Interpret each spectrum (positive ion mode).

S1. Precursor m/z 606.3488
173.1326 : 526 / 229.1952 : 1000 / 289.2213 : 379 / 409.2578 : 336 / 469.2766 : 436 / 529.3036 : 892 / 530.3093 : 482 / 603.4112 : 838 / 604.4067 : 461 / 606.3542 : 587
Small ions: 173.1326 C13H17+. No confident formula. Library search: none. Elutes at 358 s.

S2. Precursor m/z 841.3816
181.0988 : 44 / 279.2138 : 99 / 339.2358 : 49 / 721.3416 : 70 / 779.3755 : 44 / 780.3777 : 42 / 781.3624 : 106 C39H50N8NaO8+ (C2H4O2 lost) / 782.3699 : 53 / 839.4055 : 280 / 841.3823 : 1000 precursor
Ion formula probably C41H54N8NaO10+. A better scan would help confirm this. (p = 0.66). Elutes at 361 s.

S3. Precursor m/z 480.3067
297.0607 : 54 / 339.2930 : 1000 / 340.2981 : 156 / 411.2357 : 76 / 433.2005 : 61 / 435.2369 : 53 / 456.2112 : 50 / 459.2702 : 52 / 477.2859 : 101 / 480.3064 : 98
Ion formula probably C23H47NO7P+. Elutes at 350 s.

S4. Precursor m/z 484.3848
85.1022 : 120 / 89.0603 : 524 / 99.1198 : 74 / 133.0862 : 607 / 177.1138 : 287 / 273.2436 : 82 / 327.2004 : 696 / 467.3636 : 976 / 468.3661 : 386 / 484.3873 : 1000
Small ions: 89.0603 C4H9O2+. Often a marker: 89.0603 (polyethylene glycol unit); isomers are possible. No confident formula. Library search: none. Elutes at 353 s.

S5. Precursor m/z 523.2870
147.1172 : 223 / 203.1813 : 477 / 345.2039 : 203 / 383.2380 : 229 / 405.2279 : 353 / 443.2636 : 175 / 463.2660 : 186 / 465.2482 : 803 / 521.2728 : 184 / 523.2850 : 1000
Ion C26H44NaO9+, likely [M+Na]+ of C26H44O9; structure open. Elutes at 349 s.

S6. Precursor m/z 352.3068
85.1011 : 88 C6H13+ / 89.0608 : 374 / 133.0865 : 331 / 151.0993 : 99 / 151.1464 : 75 / 177.1142 : 114 / 195.1232 : 1000 C8H19O5+ / 196.1275 : 99 / 335.2826 : 658 / 336.2863 : 107
Ion formula probably C18H42NO5+. A better scan would help confirm this. (p = 0.72). Elutes at 352 s.
Ranked candidates for C18H38O5 [M+NH4]+: 2-[2-[2-(2-decoxyethoxy)ethoxy]ethoxy]ethanol, CCCCCCCCCCOCCOCCOCCOCCO 0.27 | none of these 0.73

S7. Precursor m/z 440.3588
89.0612 : 317 / 133.0871 : 321 / 177.1135 : 105 C11H15NO+• / 177.1632 : 87 C13H21+ / 283.1738 : 347 C12H27O7+ / 379.2072 : 159 / 423.3312 : 1000 C22H47O7+ (NH3 lost) / 424.3379 : 187 / 438.2658 : 81 / 440.3607 : 288 precursor
Ion C22H50NO7+, likely [M+NH4]+ of C22H46O7; structure open. A better scan would help confirm this. (p = 0.90). Elutes at 354 s.
Ranked candidates for C22H46O7 [M+NH4]+: CCCCCCCCCCOCCOCCOCCOCCOCCOCCO 0.37 | CCCCCCCCC(C)OCCOCCOCCOCCOCCOCCO (in silico) 0.04 | CCCCCC(CCC)COCCOCCOCCOCCOCCOCCO 0.04 | none of these 0.55

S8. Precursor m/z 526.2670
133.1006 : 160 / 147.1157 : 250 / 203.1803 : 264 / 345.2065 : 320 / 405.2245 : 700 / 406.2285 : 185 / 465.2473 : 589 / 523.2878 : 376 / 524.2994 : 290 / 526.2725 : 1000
Small ions: 147.1157 C11H15+. No confident formula. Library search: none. Elutes at 350 s.

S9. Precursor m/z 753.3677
253.1942 : 84 C19H25+ / 313.2152 : 114 C21H29O2+ / 575.2796 : 73 C29H44NaO10+ / 633.3286 : 79 C34H49O11+ / 634.3187 : 73 / 674.3555 : 76 / 693.3415 : 176 C34H54NaO13+ (C2H4O2 lost) / 695.3326 : 76 / 751.3843 : 146 / 753.3682 : 1000 precursor
Ion formula probably C36H58NaO15+. A better scan would help confirm this. (p = 0.71). Elutes at 349 s.

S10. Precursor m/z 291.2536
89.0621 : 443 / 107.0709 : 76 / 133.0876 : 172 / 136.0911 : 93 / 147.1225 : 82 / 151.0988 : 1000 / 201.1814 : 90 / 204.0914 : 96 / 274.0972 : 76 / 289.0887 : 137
Composition C16H35O4+; not identified further. A better scan would help confirm this. Much of the strong signal is not assigned to this ion. Elutes at 351 s.

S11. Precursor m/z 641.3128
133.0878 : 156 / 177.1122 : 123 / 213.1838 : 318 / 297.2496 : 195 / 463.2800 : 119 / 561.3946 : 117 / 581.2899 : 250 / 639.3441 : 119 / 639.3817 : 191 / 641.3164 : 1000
Mass differences fit C2H4O2 to 581.2899. No confident formula. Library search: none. Elutes at 356 s.

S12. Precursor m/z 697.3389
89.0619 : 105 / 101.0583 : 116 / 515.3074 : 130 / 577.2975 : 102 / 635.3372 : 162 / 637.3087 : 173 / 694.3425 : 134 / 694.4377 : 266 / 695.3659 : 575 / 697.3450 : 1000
No confident formula. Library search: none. Elutes at 356 s.

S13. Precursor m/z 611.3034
229.1944 : 25 C17H25+ / 371.2207 : 48 C21H32NaO4+ / 431.2450 : 79 C18H39O11+ / 491.2643 : 98 C27H39O8+ / 492.2668 : 28 / 549.2995 : 26 C28H46NaO9+ (CH2O3 lost) / 551.2849 : 181 / 552.2828 : 54 / 609.3279 : 129 / 611.3048 : 1000 precursor
Ion C29H48NaO12+, likely [M+Na]+ of C29H48O12; structure open. A better scan would help confirm this. (p = 0.79). Elutes at 360 s.

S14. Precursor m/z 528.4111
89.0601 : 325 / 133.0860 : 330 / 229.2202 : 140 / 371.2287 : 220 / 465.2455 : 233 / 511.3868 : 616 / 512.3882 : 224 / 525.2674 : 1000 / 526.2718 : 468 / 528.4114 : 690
Ion formula probably C26H58NO9+. A better scan would help confirm this. Elutes at 355 s.

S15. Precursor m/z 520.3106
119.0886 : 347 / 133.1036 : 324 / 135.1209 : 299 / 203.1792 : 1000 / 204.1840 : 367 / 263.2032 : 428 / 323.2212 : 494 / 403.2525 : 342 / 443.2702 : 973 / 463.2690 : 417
Composition C25H46NO10+; not identified further. A better scan would help confirm this. Elutes at 350 s.

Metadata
Species: Homo sapiens
MS platform: maXis
Study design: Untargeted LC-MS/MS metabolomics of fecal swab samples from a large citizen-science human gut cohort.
Clinical group: unhealthy (not otherwise specified)
Extract: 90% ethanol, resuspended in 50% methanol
Material: feces
Project: AmericanGut3K dataset
Accession: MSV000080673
